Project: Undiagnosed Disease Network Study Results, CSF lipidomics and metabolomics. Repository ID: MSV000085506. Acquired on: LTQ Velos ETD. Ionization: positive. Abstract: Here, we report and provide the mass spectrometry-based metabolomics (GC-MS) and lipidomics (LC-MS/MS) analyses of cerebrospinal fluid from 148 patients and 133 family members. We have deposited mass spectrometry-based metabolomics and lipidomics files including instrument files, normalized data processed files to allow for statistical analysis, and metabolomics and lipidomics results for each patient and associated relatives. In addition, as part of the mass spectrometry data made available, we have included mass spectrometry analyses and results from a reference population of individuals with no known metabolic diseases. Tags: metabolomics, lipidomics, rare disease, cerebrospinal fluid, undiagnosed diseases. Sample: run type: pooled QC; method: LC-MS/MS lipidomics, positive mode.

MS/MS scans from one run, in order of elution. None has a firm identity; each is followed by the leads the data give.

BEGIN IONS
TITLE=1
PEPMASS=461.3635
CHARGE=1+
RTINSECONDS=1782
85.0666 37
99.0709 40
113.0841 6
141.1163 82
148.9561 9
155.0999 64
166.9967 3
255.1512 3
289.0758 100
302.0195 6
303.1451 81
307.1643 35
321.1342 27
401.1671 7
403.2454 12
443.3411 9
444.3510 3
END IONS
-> Ion formula probably C29H49O4+. This ion alone may not settle the call. Much of the strong signal is not assigned to this ion.

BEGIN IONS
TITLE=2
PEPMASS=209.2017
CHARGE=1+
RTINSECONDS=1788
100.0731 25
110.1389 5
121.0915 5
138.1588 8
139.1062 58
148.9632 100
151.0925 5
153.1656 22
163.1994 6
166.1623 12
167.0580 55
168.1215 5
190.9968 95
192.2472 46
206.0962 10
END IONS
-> Composition C13H25N2+; not identified further. This scan alone may not settle the call.

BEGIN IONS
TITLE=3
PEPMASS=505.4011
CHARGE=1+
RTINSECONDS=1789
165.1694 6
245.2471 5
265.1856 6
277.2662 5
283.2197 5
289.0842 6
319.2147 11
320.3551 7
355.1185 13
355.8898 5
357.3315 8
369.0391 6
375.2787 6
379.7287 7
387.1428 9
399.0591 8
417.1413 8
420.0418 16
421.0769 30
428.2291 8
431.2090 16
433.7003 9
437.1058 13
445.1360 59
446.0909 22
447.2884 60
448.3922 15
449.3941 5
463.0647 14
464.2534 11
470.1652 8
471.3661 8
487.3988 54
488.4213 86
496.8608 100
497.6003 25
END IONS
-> Ion formula probably C30H53N2O4+. This scan alone may not settle the call. Much of the strong signal is not assigned to this ion.

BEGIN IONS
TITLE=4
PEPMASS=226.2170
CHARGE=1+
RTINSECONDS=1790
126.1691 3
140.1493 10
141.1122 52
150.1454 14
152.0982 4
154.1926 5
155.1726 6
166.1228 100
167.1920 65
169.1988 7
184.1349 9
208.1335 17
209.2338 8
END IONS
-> Ion formula probably C14H28NO+. This scan alone may not settle the call. Much of the strong signal is not assigned to this ion.

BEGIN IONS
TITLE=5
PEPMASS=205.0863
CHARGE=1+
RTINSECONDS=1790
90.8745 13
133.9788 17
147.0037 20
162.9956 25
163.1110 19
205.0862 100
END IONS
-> Ion formula probably C12H13O3+.

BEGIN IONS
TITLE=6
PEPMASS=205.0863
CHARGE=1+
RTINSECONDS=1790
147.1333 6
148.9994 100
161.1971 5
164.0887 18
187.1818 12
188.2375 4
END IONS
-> Ion formula probably C12H13O3+. This scan alone may not settle the call. Much of the strong signal is not assigned to this ion.

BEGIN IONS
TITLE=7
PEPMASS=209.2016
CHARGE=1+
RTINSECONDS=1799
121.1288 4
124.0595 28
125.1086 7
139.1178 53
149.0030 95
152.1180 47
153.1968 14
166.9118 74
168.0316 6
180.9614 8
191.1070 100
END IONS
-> Composition C13H25N2+; not identified further. This scan alone may not settle the call.

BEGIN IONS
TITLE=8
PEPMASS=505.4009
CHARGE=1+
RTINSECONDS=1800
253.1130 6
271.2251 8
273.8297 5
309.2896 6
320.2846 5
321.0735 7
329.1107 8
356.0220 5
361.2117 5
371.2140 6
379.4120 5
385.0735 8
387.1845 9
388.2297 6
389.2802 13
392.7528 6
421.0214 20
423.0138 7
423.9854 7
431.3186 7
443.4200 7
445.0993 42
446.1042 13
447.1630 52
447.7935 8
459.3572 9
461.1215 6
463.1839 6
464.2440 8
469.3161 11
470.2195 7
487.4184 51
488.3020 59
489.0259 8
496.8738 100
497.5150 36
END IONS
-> Ion formula probably C30H53N2O4+. This scan alone may not settle the call. Much of the strong signal is not assigned to this ion.

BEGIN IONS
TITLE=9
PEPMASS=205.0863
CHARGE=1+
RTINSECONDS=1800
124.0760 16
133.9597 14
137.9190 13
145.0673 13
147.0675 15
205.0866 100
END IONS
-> Ion formula probably C12H13O3+. This scan alone may not settle the call.

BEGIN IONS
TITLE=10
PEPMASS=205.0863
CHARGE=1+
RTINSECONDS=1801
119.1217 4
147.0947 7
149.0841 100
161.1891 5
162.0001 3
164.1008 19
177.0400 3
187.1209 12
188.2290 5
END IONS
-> Ion formula probably C12H13O3+. This scan alone may not settle the call. Much of the strong signal is not assigned to this ion.

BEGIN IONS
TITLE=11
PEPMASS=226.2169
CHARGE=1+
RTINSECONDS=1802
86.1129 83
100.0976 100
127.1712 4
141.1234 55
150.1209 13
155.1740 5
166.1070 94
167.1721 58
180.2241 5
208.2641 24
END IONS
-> Ion formula probably C14H28NO+. This scan alone may not settle the call. Much of the strong signal is not assigned to this ion.

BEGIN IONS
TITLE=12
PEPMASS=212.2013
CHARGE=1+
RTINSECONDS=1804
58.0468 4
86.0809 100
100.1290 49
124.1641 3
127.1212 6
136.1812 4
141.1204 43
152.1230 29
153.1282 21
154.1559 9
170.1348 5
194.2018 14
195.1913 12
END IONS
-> Ion formula probably C13H26NO+. This scan alone may not settle the call. Much of the strong signal is not assigned to this ion.

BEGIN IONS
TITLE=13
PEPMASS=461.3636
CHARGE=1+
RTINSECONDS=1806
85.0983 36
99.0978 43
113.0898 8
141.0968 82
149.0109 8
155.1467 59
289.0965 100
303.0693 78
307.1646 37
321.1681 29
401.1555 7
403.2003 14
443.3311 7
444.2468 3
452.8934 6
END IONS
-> Ion formula probably C29H49O4+. This ion alone may not settle the call. Much of the strong signal is not assigned to this ion.

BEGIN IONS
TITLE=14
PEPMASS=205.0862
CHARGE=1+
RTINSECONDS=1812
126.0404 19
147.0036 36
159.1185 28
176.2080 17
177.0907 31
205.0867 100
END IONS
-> Ion formula probably C12H13O3+.

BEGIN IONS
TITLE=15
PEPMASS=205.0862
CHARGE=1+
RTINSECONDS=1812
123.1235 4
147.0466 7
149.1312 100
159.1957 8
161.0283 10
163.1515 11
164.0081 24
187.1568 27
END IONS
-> Ion formula probably C12H13O3+. This scan alone may not settle the call. Much of the strong signal is not assigned to this ion.

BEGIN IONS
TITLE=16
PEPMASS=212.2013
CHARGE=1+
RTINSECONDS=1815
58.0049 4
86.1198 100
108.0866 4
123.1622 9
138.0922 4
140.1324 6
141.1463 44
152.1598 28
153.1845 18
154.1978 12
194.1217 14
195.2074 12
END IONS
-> Ion formula probably C13H26NO+. Much of the strong signal is not assigned to this ion.
